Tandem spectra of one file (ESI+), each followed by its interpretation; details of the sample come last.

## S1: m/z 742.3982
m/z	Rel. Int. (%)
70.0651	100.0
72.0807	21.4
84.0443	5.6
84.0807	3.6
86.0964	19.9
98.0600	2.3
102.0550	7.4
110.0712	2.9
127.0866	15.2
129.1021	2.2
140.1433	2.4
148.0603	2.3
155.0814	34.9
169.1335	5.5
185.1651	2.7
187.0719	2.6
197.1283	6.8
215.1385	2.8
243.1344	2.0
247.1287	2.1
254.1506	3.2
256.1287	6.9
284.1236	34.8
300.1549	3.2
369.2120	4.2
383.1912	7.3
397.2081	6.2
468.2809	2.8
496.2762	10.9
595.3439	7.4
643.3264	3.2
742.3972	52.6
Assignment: [M+H]+ of C33H55N7O12; a weak lead is CCC(C)C(NC(=O)C(CCC(=O)O)NC(=O)CNC(=O)C1CCCN1C(=O)C(N)C(C)C)C(=O)NC(C(=O)NC(CCC(=O)O)C(=O)O)C(C)C or something close to it. (p = 0.51). It comes off at 227 s.
Annotated peaks: 70.0651 C4H8N+ | 72.0807 C4H10N+ | 84.0443 C4H6NO+ | 86.0964 C5H12N+ | 102.0550 C4H8NO2+ | 127.0866 C6H11N2O+ | 155.0814 C7H11N2O2+ | 169.1335 C9H17N2O+ | 197.1283 C10H17N2O2+ | 256.1287 C11H18N3O4+ | 284.1236 C12H18N3O5+ | 397.2081 C18H29N4O6+ | 742.3972 precursor
Structure candidates for C33H55N7O12 [M+H]+, most likely first: 43% CCC(C)C(NC(=O)C(CCC(=O)O)NC(=O)CNC(=O)C1CCCN1C(=O)C(N)C(C)C)C(=O)NC(C(=O)NC(CCC(=O)O)C(=O)O)C(C)C | 3% CC(C)CC(NC(=O)C(CCC(=O)O)NC(=O)CNC(=O)C1CCCN1C(=O)C(N)C(C)C)C(=O)NC(C(=O)NC(CCC(=O)O)C(=O)O)C(C)C (in silico) | 54% something else

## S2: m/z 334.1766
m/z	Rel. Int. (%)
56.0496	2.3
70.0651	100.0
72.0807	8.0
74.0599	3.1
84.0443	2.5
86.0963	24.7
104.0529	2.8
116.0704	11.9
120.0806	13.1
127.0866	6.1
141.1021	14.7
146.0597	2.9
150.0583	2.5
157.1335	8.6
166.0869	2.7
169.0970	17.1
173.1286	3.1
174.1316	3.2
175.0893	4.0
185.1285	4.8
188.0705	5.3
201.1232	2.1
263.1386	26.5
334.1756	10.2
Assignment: [M+H]+ of C17H23N3O4; a weak lead is Ala-Phe-Pro, CC(N)C(=O)NC(Cc1ccccc1)C(=O)N1CCCC1C(=O)O or something close to it. (p = 0.52). It comes off at 226 s.
Annotated peaks: 70.0651 C4H8N+ | 72.0807 C4H10N+ | 86.0963 C5H12N+ | 116.0704 C5H10NO2+ | 120.0806 C8H10N+ | 127.0866 C6H11N2O+ | 141.1021 C7H13N2O+ | 157.1335 C8H17N2O+ | 169.0970 C8H13N2O2+ | 185.1285 C9H17N2O2+ | 188.0705 C11H10NO2+ | 263.1386 C14H19N2O3+ loss of C3H5NO | 334.1756 precursor
Structure candidates for C17H23N3O4 [M+H]+, most likely first: 26% Ala-Phe-Pro, CC(N)C(=O)NC(Cc1ccccc1)C(=O)N1CCCC1C(=O)O | 22% Ala-Pro-Phe, CC(N)C(=O)N1CCCC1C(=O)NC(Cc1ccccc1)C(=O)O | 52% something else

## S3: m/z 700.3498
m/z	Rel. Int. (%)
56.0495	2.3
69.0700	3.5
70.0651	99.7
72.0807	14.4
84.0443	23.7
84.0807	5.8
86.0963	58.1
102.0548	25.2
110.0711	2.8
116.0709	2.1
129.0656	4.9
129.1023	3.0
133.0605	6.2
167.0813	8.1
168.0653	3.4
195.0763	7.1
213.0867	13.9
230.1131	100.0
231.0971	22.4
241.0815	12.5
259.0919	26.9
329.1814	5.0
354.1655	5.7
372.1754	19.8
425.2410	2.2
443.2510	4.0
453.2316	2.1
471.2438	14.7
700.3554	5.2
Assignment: [M+H]+ of C30H49N7O12; a weak lead is CCC(C)C(NC(=O)C(CCC(=O)O)NC(=O)C(N)CCC(=O)O)C(=O)NC(C(=O)N1CCCC1C(=O)NC(CC(N)=O)C(=O)O)C(C)C or something close to it. Class: Carboxylic acids and derivatives. (p = 0.54). It comes off at 232 s.
Annotated peaks: 70.0651 C4H8N+ | 72.0807 C4H10N+ | 84.0443 C4H6NO+ | 84.0807 C5H10N+ | 86.0963 C5H12N+ | 102.0548 C4H8NO2+ | 129.0656 C5H9N2O2+ | 133.0605 C4H9N2O3+ | 167.0813 C8H11N2O2+ | 195.0763 C9H11N2O3+ | 213.0867 C9H13N2O4+ | 230.1131 C9H16N3O4+ | 231.0971 C9H15N2O5+ | 241.0815 C10H13N2O5+ | 259.0919 C10H15N2O6+ | 700.3554 precursor
Structure candidates for C30H49N7O12 [M+H]+, most likely first: 54% CCC(C)C(NC(=O)C(CCC(=O)O)NC(=O)C(N)CCC(=O)O)C(=O)NC(C(=O)N1CCCC1C(=O)NC(CC(N)=O)C(=O)O)C(C)C | 46% something else

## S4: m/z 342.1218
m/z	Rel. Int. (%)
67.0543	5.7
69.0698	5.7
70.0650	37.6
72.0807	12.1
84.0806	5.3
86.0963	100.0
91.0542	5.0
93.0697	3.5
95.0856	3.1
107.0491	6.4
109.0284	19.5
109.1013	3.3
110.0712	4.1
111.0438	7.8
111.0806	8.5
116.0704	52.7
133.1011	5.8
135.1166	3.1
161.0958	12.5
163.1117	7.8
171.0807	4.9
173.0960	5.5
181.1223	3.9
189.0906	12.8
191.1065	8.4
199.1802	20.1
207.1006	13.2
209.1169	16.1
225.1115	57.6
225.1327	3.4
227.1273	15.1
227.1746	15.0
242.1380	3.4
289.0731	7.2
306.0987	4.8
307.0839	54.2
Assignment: Best ion formula, uncertain: C12H24NO8S+. (p = 0.59). It comes off at 236 s.
Annotated peaks: 67.0543 C5H7+ | 69.0698 C5H9+ | 91.0542 C7H7+ | 107.0491 C7H7O+ | 109.0284 C6H5O2+ | 111.0438 C6H7O2+ | 111.0806 C7H11O+ | 133.1011 C10H13+ | 161.0958 C11H13O+ | 163.1117 C11H15O+ | 171.0807 C12H11O+ | 173.0960 C12H13O+ | 289.0731 C12H17O6S+ loss of 2 H2O + NH3 | 307.0839 C12H19O7S+ loss of H2O + NH3

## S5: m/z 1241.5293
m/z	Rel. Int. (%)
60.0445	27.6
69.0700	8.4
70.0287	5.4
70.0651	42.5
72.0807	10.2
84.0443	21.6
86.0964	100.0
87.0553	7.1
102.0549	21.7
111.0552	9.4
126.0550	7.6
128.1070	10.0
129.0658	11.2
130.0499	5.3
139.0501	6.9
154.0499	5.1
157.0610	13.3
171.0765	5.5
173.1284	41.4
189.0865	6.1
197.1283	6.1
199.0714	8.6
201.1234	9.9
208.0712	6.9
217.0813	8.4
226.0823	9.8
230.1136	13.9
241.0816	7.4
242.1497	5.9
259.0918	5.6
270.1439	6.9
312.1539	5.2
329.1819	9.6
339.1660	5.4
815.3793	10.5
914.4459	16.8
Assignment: Small ions: 173.1284 C8H17N2O2+, 171.0765 C7H11N2O3+, 157.0610 C6H9N2O3+, 154.0499 C7H8NO3+, 139.0501 C6H7N2O2+, 130.0499 C5H8NO3+, 129.0658 C5H9N2O2+, 128.1070 C7H14NO+, 126.0550 C6H8NO2+, 111.0552 C5H7N2O+, 102.0549 C4H8NO2+, 87.0553 C3H7N2O+, 86.0964 C5H12N+, 84.0443 C4H6NO+, 72.0807 C4H10N+, 70.0651 C4H8N+, 70.0287 C3H4NO+, 69.0700 C5H9+, 60.0445 C2H6NO+. Formula: undetermined. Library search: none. It comes off at 234 s.

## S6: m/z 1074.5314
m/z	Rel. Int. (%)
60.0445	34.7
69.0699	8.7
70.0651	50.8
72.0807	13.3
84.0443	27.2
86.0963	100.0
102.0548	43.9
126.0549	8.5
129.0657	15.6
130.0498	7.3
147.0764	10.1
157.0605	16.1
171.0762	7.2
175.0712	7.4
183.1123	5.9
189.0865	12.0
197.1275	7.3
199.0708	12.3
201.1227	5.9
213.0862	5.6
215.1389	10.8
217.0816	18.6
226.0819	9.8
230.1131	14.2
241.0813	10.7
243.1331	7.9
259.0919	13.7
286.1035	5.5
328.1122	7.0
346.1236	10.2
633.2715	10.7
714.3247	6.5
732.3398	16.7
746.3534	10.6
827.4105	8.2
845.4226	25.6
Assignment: Small ions: 171.0762 C7H11N2O3+, 157.0605 C6H9N2O3+, 147.0764 C5H11N2O3+, 130.0498 C5H8NO3+, 129.0657 C5H9N2O2+, 126.0549 C6H8NO2+, 102.0548 C4H8NO2+, 86.0963 C5H12N+, 84.0443 C4H6NO+, 72.0807 C4H10N+, 70.0651 C4H8N+, 69.0699 C5H9+, 60.0445 C2H6NO+. Formula: undetermined. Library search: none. It comes off at 226 s.

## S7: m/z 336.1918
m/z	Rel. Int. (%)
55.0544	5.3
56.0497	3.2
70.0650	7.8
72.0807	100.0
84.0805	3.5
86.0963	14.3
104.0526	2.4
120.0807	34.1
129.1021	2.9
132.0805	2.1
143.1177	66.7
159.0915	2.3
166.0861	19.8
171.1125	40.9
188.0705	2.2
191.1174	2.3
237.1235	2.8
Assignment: [M+H]+ of C17H25N3O4; a weak lead is Ala-Val-Phe, CC(N)C(=O)NC(C(=O)NC(Cc1ccccc1)C(=O)O)C(C)C or something close to it. Class: Polypeptides. (p = 0.53). It comes off at 232 s.
Annotated peaks: 55.0544 C4H7+ | 70.0650 C4H8N+ | 72.0807 C4H10N+ | 86.0963 C5H12N+ | 120.0807 C8H10N+ | 143.1177 C7H15N2O+ | 166.0861 C9H12NO2+ | 171.1125 C8H15N2O2+
Structure candidates for C17H25N3O4 [M+H]+, most likely first: 25% Ala-Val-Phe, CC(N)C(=O)NC(C(=O)NC(Cc1ccccc1)C(=O)O)C(C)C | 7% Val-Ala-Phe, CC(NC(=O)C(N)C(C)C)C(=O)NC(Cc1ccccc1)C(=O)O | 68% something else

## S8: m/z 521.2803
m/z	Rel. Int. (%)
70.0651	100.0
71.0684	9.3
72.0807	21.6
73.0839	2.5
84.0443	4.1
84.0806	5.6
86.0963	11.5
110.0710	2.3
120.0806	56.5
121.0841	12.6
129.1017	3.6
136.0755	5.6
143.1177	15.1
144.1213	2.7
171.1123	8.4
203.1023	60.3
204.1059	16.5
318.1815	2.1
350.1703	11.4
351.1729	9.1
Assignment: Likely formula C25H37N5O7 ([M+H]+, ion C25H38N5O7+). Class: Polypeptides. What was isolated is the M+1 isotope of that ion. (p = 0.89). It comes off at 234 s.

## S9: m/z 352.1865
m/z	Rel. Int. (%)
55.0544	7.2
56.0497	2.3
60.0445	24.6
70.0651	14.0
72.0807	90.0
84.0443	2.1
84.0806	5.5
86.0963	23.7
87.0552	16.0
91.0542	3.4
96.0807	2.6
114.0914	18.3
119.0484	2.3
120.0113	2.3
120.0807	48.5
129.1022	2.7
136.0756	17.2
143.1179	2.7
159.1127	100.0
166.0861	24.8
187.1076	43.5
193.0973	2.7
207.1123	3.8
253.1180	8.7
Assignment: [M+H]+ of C17H25N3O5; a weak lead is Val-Ser-Phe, CC(C)C(N)C(=O)NC(CO)C(=O)NC(Cc1ccccc1)C(=O)O or something close to it. Class: Polypeptides. (p = 0.69). It comes off at 230 s.
Annotated peaks: 55.0544 C4H7+ | 60.0445 C2H6NO+ | 70.0651 C4H8N+ | 72.0807 C4H10N+ | 84.0806 C5H10N+ | 86.0963 C5H12N+ | 87.0552 C3H7N2O+ | 114.0914 C6H12NO+ | 120.0807 C8H10N+ | 136.0756 C8H10NO+ | 159.1127 C7H15N2O2+ | 166.0861 C9H12NO2+ | 187.1076 C8H15N2O3+ | 253.1180 C12H17N2O4+ loss of C5H9NO
Structure candidates for C17H25N3O5 [M+H]+, most likely first: 69% Val-Ser-Phe, CC(C)C(N)C(=O)NC(CO)C(=O)NC(Cc1ccccc1)C(=O)O | 4% Ser-Val-Phe, CC(C)C(NC(=O)C(N)CO)C(=O)NC(Cc1ccccc1)C(=O)O | 27% something else

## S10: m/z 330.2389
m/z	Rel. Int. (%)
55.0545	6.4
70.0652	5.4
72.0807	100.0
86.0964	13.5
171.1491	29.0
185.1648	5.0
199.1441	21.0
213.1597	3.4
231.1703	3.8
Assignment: Likely formula C16H31N3O4 ([M+H]+, ion C16H32N3O4+). (p = 0.99). It comes off at 234 s.
Annotated peaks: 55.0545 C4H7+ | 70.0652 C4H8N+ | 72.0807 C4H10N+ | 86.0964 C5H12N+ | 171.1491 C9H19N2O+ | 185.1648 C10H21N2O+ | 199.1441 C10H19N2O2+
Structure candidates for C16H31N3O4 [M+H]+, most likely first: 29% Val-Val-Leu, CC(C)CC(NC(=O)C(NC(=O)C(N)C(C)C)C(C)C)C(=O)O | 18% Val-Val-Ile, CCC(C)C(NC(=O)C(NC(=O)C(N)C(C)C)C(C)C)C(=O)O | 53% something else

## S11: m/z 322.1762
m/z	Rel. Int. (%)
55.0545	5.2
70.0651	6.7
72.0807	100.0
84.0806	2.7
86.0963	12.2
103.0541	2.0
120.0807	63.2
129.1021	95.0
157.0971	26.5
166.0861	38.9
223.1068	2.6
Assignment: [M+H]+ of C16H23N3O4; a weak lead is Val-Gly-Phe, CC(C)C(N)C(=O)NCC(=O)NC(Cc1ccccc1)C(=O)O or something close to it. Class: Polypeptides. (p = 0.68). It comes off at 231 s.
Annotated peaks: 55.0545 C4H7+ | 70.0651 C4H8N+ | 72.0807 C4H10N+ | 86.0963 C5H12N+ | 120.0807 C8H10N+ | 129.1021 C6H13N2O+ | 157.0971 C7H13N2O2+ | 166.0861 C9H12NO2+
Structure candidates for C16H23N3O4 [M+H]+, most likely first: 68% Val-Gly-Phe, CC(C)C(N)C(=O)NCC(=O)NC(Cc1ccccc1)C(=O)O | 32% something else

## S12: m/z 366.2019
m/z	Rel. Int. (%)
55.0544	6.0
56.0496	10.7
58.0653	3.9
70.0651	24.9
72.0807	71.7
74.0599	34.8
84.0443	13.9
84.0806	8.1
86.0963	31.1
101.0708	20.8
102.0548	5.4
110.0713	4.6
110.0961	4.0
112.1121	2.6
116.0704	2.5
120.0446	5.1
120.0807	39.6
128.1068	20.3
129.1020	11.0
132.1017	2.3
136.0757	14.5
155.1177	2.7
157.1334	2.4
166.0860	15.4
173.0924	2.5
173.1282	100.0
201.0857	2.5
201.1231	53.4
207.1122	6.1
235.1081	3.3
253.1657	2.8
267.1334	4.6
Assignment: [M+H]+ of C18H27N3O5; a weak lead is Thr-Val-Phe, CC(C)C(NC(=O)C(N)C(C)O)C(=O)NC(Cc1ccccc1)C(=O)O or something close to it. Class: Polypeptides. (p = 0.59). It comes off at 229 s.
Annotated peaks: 55.0544 C4H7+ | 56.0496 C3H6N+ | 70.0651 C4H8N+ | 72.0807 C4H10N+ | 74.0599 C3H8NO+ | 84.0443 C4H6NO+ | 84.0806 C5H10N+ | 86.0963 C5H12N+ | 101.0708 C4H9N2O+ | 102.0548 C4H8NO2+ | 110.0713 C5H8N3+ | 120.0446 C7H6NO+ | 120.0807 C8H10N+ | 128.1068 C7H14NO+ | 129.1020 C6H13N2O+ | 136.0757 C8H10NO+ | 166.0860 C9H12NO2+ | 173.1282 C8H17N2O2+ | 201.1231 C9H17N2O3+ | 207.1122 C11H15N2O2+ | 267.1334 C13H19N2O4+ loss of C5H9NO
Structure candidates for C18H27N3O5 [M+H]+, most likely first: 59% Thr-Val-Phe, CC(C)C(NC(=O)C(N)C(C)O)C(=O)NC(Cc1ccccc1)C(=O)O | 3% Val-Thr-Phe, CC(C)C(N)C(=O)NC(C(=O)NC(Cc1ccccc1)C(=O)O)C(C)O | 38% something else

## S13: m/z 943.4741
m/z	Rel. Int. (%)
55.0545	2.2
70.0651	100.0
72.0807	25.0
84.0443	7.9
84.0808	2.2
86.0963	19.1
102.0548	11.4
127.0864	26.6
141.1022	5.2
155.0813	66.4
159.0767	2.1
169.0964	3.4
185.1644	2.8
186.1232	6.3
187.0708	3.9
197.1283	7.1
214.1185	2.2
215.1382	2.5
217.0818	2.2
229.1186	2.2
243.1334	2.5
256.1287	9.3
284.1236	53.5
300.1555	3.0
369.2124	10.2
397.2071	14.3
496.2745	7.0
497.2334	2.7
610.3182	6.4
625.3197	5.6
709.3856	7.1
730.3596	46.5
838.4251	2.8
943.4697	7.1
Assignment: Likely formula C40H66N10O16 ([M+H]+, ion C40H67N10O16+). (p = 0.72). It comes off at 228 s.
Annotated peaks: 70.0651 C4H8N+ | 72.0807 C4H10N+ | 84.0443 C4H6NO+ | 86.0963 C5H12N+ | 102.0548 C4H8NO2+ | 127.0864 C6H11N2O+ | 141.1022 C7H13N2O+ | 155.0813 C7H11N2O2+ | 186.1232 C8H16N3O2+ | 197.1283 C10H17N2O2+ | 256.1287 C11H18N3O4+ | 284.1236 C12H18N3O5+ | 943.4697 precursor

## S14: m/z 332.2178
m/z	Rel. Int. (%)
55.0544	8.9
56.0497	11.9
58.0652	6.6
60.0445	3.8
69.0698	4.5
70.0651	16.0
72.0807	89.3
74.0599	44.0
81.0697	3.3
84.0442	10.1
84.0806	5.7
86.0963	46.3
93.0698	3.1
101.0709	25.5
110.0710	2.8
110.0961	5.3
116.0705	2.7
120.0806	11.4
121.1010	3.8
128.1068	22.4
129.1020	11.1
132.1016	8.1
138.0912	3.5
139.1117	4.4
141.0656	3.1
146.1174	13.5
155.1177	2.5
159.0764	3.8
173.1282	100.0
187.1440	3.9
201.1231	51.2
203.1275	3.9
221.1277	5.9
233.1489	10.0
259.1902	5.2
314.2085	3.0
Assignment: Likely formula C15H29N3O5 ([M+H]+, ion C15H30N3O5+). (p = 0.95). It comes off at 230 s.
Annotated peaks: 55.0544 C4H7+ | 56.0497 C3H6N+ | 58.0652 C3H8N+ | 69.0698 C5H9+ | 70.0651 C4H8N+ | 72.0807 C4H10N+ | 74.0599 C3H8NO+ | 84.0442 C4H6NO+ | 84.0806 C5H10N+ | 86.0963 C5H12N+ | 101.0709 C4H9N2O+ | 110.0961 C7H12N+ | 120.0806 C8H10N+ | 128.1068 C7H14NO+ | 129.1020 C6H13N2O+ | 132.1016 C6H14NO2+ | 139.1117 C9H15O+ | 146.1174 C7H16NO2+ | 173.1282 C8H17N2O2+ | 201.1231 C9H17N2O3+ | 221.1277 C12H17N2O2+ | 233.1489 C10H21N2O4+ loss of C5H9NO | 259.1902 C14H27O4+ loss of CH3N3O
Structure candidates for C15H29N3O5 [M+H]+, most likely first: 20% Thr-Val-Leu, CC(C)CC(NC(=O)C(NC(=O)C(N)C(C)O)C(C)C)C(=O)O | 14% Thr-Val-Ile, CCC(C)C(NC(=O)C(NC(=O)C(N)C(C)O)C(C)C)C(=O)O | 66% something else

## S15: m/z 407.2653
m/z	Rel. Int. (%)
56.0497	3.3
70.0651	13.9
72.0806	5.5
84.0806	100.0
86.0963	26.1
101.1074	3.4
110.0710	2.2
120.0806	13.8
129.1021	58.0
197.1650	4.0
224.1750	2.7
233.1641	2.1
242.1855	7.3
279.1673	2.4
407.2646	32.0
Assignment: Likely formula C21H34N4O4 ([M+H]+, ion C21H35N4O4+). Class: Polypeptides. (p = 0.99). It comes off at 225 s.
Annotated peaks: 70.0651 C4H8N+ | 72.0806 C4H10N+ | 84.0806 C5H10N+ | 86.0963 C5H12N+ | 120.0806 C8H10N+ | 129.1021 C6H13N2O+ | 242.1855 C12H24N3O2+ | 407.2646 precursor
Structure candidates for C21H34N4O4 [M+H]+, most likely first: 17% Lys-Leu-Phe, CC(C)CC(NC(=O)C(N)CCCCN)C(=O)NC(Cc1ccccc1)C(=O)O | 12% Lys-Ile-Phe, CCC(C)C(NC(=O)C(N)CCCCN)C(=O)NC(Cc1ccccc1)C(=O)O | 5% Leu-Lys-Phe, CC(C)CC(N)C(=O)NC(CCCCN)C(=O)NC(Cc1ccccc1)C(=O)O | 66% something else

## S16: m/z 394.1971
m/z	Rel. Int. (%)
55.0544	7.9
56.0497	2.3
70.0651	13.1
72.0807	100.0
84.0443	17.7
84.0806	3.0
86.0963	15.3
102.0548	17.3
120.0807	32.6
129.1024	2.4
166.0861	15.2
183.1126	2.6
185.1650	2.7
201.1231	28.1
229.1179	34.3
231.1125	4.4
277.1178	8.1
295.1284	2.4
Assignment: [M+H]+ of C19H27N3O6; probably Val-Glu-Phe, CC(C)C(N)C(=O)NC(CCC(=O)O)C(=O)NC(Cc1ccccc1)C(=O)O or a near isomer. Class: Carboxylic acids and derivatives. (p = 0.71). It comes off at 229 s.
Annotated peaks: 55.0544 C4H7+ | 70.0651 C4H8N+ | 72.0807 C4H10N+ | 84.0443 C4H6NO+ | 86.0963 C5H12N+ | 102.0548 C4H8NO2+ | 120.0807 C8H10N+ | 166.0861 C9H12NO2+ | 201.1231 C9H17N2O3+ | 229.1179 C10H17N2O4+ | 231.1125 C13H15N2O2+ | 277.1178 C14H17N2O4+
Structure candidates for C19H27N3O6 [M+H]+, most likely first: 71% Val-Glu-Phe, CC(C)C(N)C(=O)NC(CCC(=O)O)C(=O)NC(Cc1ccccc1)C(=O)O | 29% something else

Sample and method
Species: Mus musculus
MS platform: Q Exactive
Study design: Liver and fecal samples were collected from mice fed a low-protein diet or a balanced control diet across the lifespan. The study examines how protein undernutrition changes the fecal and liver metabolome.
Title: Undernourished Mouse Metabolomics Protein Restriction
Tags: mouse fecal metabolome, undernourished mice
